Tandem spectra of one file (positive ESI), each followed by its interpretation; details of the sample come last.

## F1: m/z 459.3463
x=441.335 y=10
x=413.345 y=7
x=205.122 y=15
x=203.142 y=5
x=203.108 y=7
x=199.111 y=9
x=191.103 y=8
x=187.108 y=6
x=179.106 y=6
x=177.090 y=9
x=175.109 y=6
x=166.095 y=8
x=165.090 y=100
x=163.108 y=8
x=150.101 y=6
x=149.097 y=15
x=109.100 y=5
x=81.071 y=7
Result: Ion C29H47O4+, likely [M+H]+ of C29H46O4; structure open. Retention time: 8.1 min.
Assigned peaks: 109.100: C8H13+; 165.090: C10H13O2+; 177.090: C11H13O2+; 179.106: C11H15O2+; 199.111: C14H15O+; 203.142: C14H19O+; 205.122: C13H17O2+; 441.335: C29H45O3+ (loss of H2O)
Possible structures for C29H46O4 [M+H]+ (probability): CC(=CCCC(C)CCCC(C)CCCC1(C)CCc2c(C)c(O)c(C)c(C)c2O1)C(=O)O (in silico), p=14%; Cc1c(C)c2c(c(C=O)c1O)CCC(C)(C(=O)CCC(C)CCCC(C)CCCC(C)C)O2, p=10%; not listed, p=76%

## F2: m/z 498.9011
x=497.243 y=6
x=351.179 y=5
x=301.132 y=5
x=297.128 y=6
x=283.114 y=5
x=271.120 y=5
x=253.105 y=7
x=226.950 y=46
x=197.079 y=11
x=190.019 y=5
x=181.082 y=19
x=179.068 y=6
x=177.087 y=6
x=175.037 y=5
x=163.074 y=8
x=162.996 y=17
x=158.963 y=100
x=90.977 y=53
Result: Likely salt cluster ion: C7H3O10F6Na6+. Retention time: 11.8 min.

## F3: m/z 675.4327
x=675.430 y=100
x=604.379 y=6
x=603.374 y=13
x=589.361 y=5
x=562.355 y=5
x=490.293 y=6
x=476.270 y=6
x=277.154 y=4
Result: Ion C34H60N4NaO8+, likely [M+Na]+ of C34H60N4O8; structure open. Class: Peptidomimetics. Retention time: 8.0 min.
Assigned peaks: 476.270: C23H39N3NaO6+; 490.293: C31H40NO4+; 675.430: C34H60N4NaO8+ (precursor)
Possible structures for C34H60N4O8 [M+Na]+ (probability): CC(C)CC1NC(=O)C(C(C)C)NC(=O)C(C(C)C)OC(=O)C(CC(C)C)N(C)C(=O)C(C(C)C)NC(=O)C(CC(C)C)OC1=O, p=6%; Sporidesmolide II, CCC(C)C1N=C(O)C(C(C)C)OC(=O)C(CC(C)C)N(C)C(=O)C(C(C)C)N=C(O)C(C(C)C)OC(=O)C(CC(C)C)N=C1O, p=5%; CC(C)CC1C(=O)OC(C(C)C)C(=O)NC(C(C)C)C(=O)N(C)C(CC(C)C)C(=O)OC(C(C)C)C(=O)NC(C(C)C)C(=O)N1C (in silico), p=4%; CCC(C)C1C(=O)OC(C(C)C)C(=O)NC(C(C)C)C(=O)N(C)C(CC(C)C)C(=O)OC(C(C)C)C(=O)NC(C(C)C)C(=O)N1C (in silico), p=3%; not listed, p=82%

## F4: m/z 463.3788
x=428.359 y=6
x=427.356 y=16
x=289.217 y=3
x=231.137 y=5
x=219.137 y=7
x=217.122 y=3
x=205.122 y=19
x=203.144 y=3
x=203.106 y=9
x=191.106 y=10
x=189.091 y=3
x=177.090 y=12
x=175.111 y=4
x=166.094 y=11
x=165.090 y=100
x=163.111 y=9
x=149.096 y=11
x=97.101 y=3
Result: Tentatively Cc1c(C)c2c(c(C)c1O)CCC(C)(CCCC(C)CCCC(C)(O)CCCC(C)(C)O)O2 or a related isomer (C29H50O4, [M+H]+). Retention time: 8.3 min.
Assigned peaks: 149.096: C10H13O+; 163.111: C11H15O+; 165.090: C10H13O2+; 175.111: C12H15O+; 177.090: C11H13O2+; 191.106: C12H15O2+; 203.106: C13H15O2+; 205.122: C13H17O2+; 219.137: C14H19O2+; 231.137: C15H19O2+; 427.356: C29H47O2+ (loss of 2 H2O)
Possible structures for C29H50O4 [M+H]+ (probability): Cc1c(C)c2c(c(C)c1O)CCC(C)(CCCC(C)CCCC(C)(O)CCCC(C)(C)O)O2, p=37%; CC1=C(C)C(=O)C(CCC(C)(O)CCCC(C)CCCC(C)CCCC(C)(C)O)=C(C)C1=O, p=10%; Cc1c(C)c2c(c(C)c1O)CCC(C)(CCCC(C)CC(O)CC(C)CCCC(C)(C)O)O2, p=9%; Cc1c(C)c2c(c(C)c1O)CC(O)C(C)(CCCC(C)CCCC(C)CCCC(C)CO)O2 (in silico), p=4%; not listed, p=40%

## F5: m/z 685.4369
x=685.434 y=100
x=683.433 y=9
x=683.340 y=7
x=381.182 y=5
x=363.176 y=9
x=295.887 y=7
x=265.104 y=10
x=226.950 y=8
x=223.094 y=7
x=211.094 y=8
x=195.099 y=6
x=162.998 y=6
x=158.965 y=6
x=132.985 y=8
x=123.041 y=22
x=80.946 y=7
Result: Best ion formula, uncertain: C42H63NaO4P+. Another ion of the same compound would help confirm this. Retention time: 11.2 min.

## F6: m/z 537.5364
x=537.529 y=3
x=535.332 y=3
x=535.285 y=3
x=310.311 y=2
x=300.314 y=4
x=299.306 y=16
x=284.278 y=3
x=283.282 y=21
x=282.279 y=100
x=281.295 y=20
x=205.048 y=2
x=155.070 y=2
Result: Tentatively N-[2-(hexadecanoylamino)ethyl]hexadecanamide, CCCCCCCCCCCCCCCC(=O)NCCNC(=O)CCCCCCCCCCCCCCC or a related isomer (C34H68N2O2, [M+H]+). Retention time: 11.5 min.
Assigned peaks: 281.295: C18H37N2+; 282.279: C18H36NO+; 299.306: C18H39N2O+; 537.529: C34H69N2O2+ (precursor)
Possible structures for C34H68N2O2 [M+H]+ (probability): N-[2-(hexadecanoylamino)ethyl]hexadecanamide, CCCCCCCCCCCCCCCC(=O)NCCNC(=O)CCCCCCCCCCCCCCC, p=67%; not listed, p=33%

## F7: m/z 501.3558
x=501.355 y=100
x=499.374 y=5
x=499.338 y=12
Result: Best ion formula, uncertain: C29H50NaO5+. Retention time: 7.3 min.

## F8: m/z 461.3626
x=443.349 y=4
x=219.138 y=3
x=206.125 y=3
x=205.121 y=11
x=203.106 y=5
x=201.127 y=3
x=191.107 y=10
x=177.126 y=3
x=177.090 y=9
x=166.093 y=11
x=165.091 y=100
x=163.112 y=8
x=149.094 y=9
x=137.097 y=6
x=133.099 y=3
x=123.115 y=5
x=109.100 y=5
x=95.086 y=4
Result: Ion C29H49O4+, likely [M+H]+ of C29H48O4; structure open. Retention time: 7.4 min.
Assigned peaks: 109.100: C8H13+; 165.091: C10H13O2+; 177.090: C11H13O2+; 191.107: C12H15O2+; 203.106: C13H15O2+; 205.121: C13H17O2+; 443.349: C29H47O3+ (loss of H2O)
Possible structures for C29H48O4 [M+H]+ (probability): 13'-carboxy-alpha-tocopherol, Cc1c(C)c2c(c(C)c1O)CCC(C)(CCCC(C)CCCC(C)CCCC(C)C(=O)O)O2, p=47%; Cc1c(O)cc2c(c1C)OC(C)(CCCC(C)C(CCC(C)CCCC(C)C)C(=O)O)CC2, p=5%; not listed, p=48%

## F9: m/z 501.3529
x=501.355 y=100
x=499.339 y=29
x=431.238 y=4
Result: Best ion formula, uncertain: C29H50NaO5+. A better scan would help confirm this. Retention time: 7.2 min.

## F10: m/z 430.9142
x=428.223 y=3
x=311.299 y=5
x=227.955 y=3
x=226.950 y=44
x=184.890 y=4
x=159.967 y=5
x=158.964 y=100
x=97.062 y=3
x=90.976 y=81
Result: Likely salt cluster ion: C6H6O12Na7+. Retention time: 12.2 min.

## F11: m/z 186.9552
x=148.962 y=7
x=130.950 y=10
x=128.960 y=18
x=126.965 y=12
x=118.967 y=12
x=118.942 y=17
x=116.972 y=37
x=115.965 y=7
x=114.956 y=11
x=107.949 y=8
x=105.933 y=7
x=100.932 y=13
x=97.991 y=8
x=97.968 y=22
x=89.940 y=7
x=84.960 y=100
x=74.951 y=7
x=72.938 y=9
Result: Likely inorganic or metal-containing ion. Retention time: 12.4 min.

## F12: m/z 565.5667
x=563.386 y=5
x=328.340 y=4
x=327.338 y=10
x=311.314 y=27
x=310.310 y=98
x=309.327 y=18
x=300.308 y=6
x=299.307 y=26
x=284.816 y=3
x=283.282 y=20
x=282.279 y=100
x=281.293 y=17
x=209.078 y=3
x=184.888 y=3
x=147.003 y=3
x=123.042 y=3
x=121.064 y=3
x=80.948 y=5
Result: Best ion formula, uncertain: C36H73N2O2+. This spectrum alone may not be enough to confirm it. Retention time: 9.9 min.
Assigned peaks: 281.293: C18H37N2+; 282.279: C18H36NO+; 309.327: C20H41N2+; 310.310: C20H40NO+
Possible structures for C36H72N2O2 [M+H]+ (probability): N-[2-(hexadecanoylamino)ethyl]octadecanamide, CCCCCCCCCCCCCCCCCC(=O)NCCNC(=O)CCCCCCCCCCCCCCC, p=11%; CCCCCCCCCCCCCCCC(=O)NCCN(CC)C(=O)CCCCCCCCCCCCCCC (in silico), p=5%; not listed, p=84%

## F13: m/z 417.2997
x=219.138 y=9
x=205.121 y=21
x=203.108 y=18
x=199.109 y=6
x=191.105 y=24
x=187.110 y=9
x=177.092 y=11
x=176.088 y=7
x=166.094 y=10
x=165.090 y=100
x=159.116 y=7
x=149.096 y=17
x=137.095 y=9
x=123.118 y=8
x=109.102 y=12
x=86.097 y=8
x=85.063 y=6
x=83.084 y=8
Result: Ion C26H41O4+, likely [M+H]+ of C26H40O4; structure open. A better scan would help confirm this. Retention time: 7.3 min.
Assigned peaks: 83.084: C6H11+; 137.095: C9H13O+; 149.096: C10H13O+; 159.116: C12H15+; 165.090: C10H13O2+; 191.105: C12H15O2+; 205.121: C13H17O2+; 219.138: C14H19O2+

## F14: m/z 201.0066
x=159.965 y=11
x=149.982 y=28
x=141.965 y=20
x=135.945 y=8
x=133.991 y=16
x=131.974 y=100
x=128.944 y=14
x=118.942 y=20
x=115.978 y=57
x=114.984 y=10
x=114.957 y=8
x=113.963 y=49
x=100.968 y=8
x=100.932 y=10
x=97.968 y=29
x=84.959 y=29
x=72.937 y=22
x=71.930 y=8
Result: Likely inorganic or metal-containing ion. Retention time: 12.4 min.

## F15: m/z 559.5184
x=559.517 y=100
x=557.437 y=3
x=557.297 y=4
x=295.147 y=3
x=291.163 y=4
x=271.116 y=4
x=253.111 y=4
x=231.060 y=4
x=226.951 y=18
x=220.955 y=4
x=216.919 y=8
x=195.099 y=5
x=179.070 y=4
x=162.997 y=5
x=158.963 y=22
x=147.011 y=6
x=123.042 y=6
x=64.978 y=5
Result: Likely inorganic or metal-containing ion. A better scan would help confirm this. Retention time: 11.7 min.

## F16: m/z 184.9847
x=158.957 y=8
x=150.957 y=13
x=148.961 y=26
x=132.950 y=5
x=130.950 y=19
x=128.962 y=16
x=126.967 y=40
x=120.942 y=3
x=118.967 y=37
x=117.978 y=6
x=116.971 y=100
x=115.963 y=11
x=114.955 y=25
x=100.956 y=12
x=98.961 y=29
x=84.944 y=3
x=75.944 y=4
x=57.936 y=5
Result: Likely inorganic or metal-containing ion. Retention time: 12.2 min.

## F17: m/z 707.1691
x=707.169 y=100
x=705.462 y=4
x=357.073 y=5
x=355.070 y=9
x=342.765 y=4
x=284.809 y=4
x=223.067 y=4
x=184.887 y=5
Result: Likely siloxane background ion. A better scan would help confirm this. Retention time: 9.6 min.

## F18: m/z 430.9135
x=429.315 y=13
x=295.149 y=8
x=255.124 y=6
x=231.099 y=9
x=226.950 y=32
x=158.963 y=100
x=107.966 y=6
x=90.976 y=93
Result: Likely salt cluster ion: C6H6O12Na7+. Retention time: 12.0 min.

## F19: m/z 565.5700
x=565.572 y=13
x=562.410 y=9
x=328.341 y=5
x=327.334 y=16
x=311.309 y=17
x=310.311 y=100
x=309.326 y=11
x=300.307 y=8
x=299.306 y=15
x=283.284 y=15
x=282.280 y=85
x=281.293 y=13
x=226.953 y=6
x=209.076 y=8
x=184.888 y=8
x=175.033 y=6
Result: Best ion formula, uncertain: C36H73N2O2+. This spectrum alone may not be enough to confirm it. Retention time: 9.9 min.
Assigned peaks: 281.293: C18H37N2+; 282.280: C18H36NO+; 299.306: C18H39N2O+; 309.326: C20H41N2+; 327.334: C20H43N2O+
Possible structures for C36H72N2O2 [M+H]+ (probability): N-[2-(hexadecanoylamino)ethyl]octadecanamide, CCCCCCCCCCCCCCCCCC(=O)NCCNC(=O)CCCCCCCCCCCCCCC, p=8%; CCCCCCCCCCCCCCCC(=O)NCCN(CC)C(=O)CCCCCCCCCCCCCCC (in silico), p=4%; not listed, p=88%

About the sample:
Organism or sample type: Acinonyx jubatus
Acquired on: maXis
Preparation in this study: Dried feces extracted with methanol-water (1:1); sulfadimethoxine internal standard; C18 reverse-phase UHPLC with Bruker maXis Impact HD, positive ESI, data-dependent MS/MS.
Sample metadata: material: feces; method: C18 positive ESI maXis; treatment: diet change to new meat diet; health: healthy; time: Day 7
Dataset: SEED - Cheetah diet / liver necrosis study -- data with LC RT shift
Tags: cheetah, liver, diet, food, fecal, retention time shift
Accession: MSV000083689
